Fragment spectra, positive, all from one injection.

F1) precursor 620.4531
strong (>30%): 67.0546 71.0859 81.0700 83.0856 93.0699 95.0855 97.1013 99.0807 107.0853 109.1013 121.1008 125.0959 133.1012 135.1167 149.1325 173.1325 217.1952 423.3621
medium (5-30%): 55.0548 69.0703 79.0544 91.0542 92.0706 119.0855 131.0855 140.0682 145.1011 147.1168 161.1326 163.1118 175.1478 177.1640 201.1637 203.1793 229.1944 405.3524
Ion formula probably C36H62NO7+. Observed at 318 s.
Fragment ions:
  m/z 55.0548 C4H7+
  m/z 67.0546 C5H7+
  m/z 69.0703 C5H9+
  m/z 71.0859 C5H11+
  m/z 79.0544 C6H7+
  m/z 81.0700 C6H9+
  m/z 83.0856 C6H11+
  m/z 91.0542 C7H7+
  m/z 92.0706 C3H10NO2+
  m/z 93.0699 C7H9+
  m/z 95.0855 C7H11+
  m/z 97.1013 C7H13+
  m/z 99.0807 C6H11O+
  m/z 107.0853 C8H11+
  m/z 109.1013 C8H13+
  m/z 119.0855 C9H11+
  m/z 121.1008 C9H13+
  m/z 125.0959 C8H13O+
  m/z 131.0855 C10H11+
  m/z 133.1012 C10H13+
  m/z 135.1167 C10H15+
  m/z 145.1011 C11H13+
  m/z 147.1168 C11H15+
  m/z 149.1325 C11H17+
  m/z 161.1326 C12H17+
  m/z 163.1118 C11H15O+
  m/z 173.1325 C13H17+
  m/z 175.1478 C13H19+
  m/z 177.1640 C13H21+
  m/z 201.1637 C15H21+
  m/z 203.1793 C15H23+
  m/z 217.1952 C16H25+
  m/z 229.1944 C17H25+
  m/z 423.3621 C30H47O+

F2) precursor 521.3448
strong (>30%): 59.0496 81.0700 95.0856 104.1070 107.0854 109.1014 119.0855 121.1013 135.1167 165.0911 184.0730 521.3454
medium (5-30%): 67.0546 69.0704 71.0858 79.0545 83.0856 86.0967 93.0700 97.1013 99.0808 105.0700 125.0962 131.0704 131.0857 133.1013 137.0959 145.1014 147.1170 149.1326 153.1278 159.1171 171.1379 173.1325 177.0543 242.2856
Low-mass fragments fit 173.1325 C13H17+, 159.1171 C12H15+, 149.1326 C11H17+, 147.1170 C11H15+, 145.1014 C11H13+, 135.1167 C10H15+, 133.1013 C10H13+, 131.0857 C10H11+, 121.1013 C9H13+, 119.0855 C9H11+, 109.1014 C8H13+, 107.0854 C8H11+, 105.0700 C8H9+, 104.1070 C5H14NO+, 97.1013 C7H13+, 95.0856 C7H11+, 93.0700 C7H9+, 86.0967 C5H12N+, 83.0856 C6H11+, 81.0700 C6H9+, 79.0545 C6H7+, 71.0858 C5H11+, 69.0704 C5H9+, 67.0546 C5H7+, 59.0496 C3H7O+. Often a marker: 104.1070 (choline); isomers are possible. Observed at 321 s.

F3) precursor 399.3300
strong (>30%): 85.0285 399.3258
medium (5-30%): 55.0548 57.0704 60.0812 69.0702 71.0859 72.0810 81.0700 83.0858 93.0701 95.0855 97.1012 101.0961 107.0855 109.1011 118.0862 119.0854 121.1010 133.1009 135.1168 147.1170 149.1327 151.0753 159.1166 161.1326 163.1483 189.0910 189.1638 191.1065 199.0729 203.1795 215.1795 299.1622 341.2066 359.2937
Low-mass fragments fit 163.1483 C12H19+, 161.1326 C12H17+, 159.1166 C12H15+, 149.1327 C11H17+, 147.1170 C11H15+, 135.1168 C10H15+, 133.1009 C10H13+, 121.1010 C9H13+, 119.0854 C9H11+, 118.0862 C5H12NO2+, 109.1011 C8H13+, 107.0855 C8H11+, 97.1012 C7H13+, 95.0855 C7H11+, 93.0701 C7H9+, 85.0285 C4H5O2+, 83.0858 C6H11+, 81.0700 C6H9+, 72.0810 C4H10N+, 71.0859 C5H11+, 69.0702 C5H9+, 60.0812 C3H10N+, 57.0704 C4H9+, 55.0548 C4H7+. Often a marker: 85.0285 (the acylcarnitine marker); isomers are possible. Observed at 321 s.

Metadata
Organism: Mus musculus
Acquired on: Q Exactive
Study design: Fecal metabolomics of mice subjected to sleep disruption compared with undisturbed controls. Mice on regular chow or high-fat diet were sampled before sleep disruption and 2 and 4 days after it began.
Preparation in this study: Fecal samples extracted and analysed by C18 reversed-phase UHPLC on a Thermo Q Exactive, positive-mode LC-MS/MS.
Medium: regular chow diet
Treatment: sleep disruption
Strain: C57BL/6N
Latitude and longitude as deposited: 42.06 N, 87.67 W
Material: feces
Method: C18 RP UHPLC, Q Exactive, positive mode
Time: day 2 of sleep disruption
Dataset: ONR MouseStudy
Tags: Sleep Disruption
